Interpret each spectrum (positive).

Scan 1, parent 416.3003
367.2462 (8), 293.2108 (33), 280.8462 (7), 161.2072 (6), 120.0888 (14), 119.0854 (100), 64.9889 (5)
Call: Best ion formula, uncertain: C22H42NO6+. This ion alone may not settle the call. Elutes at 341 s.
Assigned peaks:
  119.0854 = C9H11+
  367.2462 = C21H35O5+

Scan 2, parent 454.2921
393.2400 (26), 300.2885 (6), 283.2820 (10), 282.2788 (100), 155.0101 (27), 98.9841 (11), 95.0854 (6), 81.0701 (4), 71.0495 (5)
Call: Likely the lipid LPE 16:0 (C21H44NO7P, [M+H]+). Elutes at 343 s.
Assigned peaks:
  71.0495 = C4H7O+
  81.0701 = C6H9+
  95.0854 = C7H11+
  98.9841 = H4O4P+
  155.0101 = C3H8O5P+
  282.2788 = C18H36NO+
  300.2885 = C18H38NO2+
  393.2400 = C19H38O6P+

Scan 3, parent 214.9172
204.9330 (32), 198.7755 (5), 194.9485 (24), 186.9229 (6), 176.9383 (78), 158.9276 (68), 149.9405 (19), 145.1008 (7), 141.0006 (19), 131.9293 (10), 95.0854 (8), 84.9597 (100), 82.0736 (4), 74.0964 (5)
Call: Reads as inorganic or metal-containing ion. Elutes at 342 s.

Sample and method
Organism or sample type: Mus musculus
Mass spectrometer: Q Exactive
Preparation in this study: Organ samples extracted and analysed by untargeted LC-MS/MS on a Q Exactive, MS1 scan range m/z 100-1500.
Run details: sex: female; material: heart
Title: ABX 3D Mouse Plates 22-28
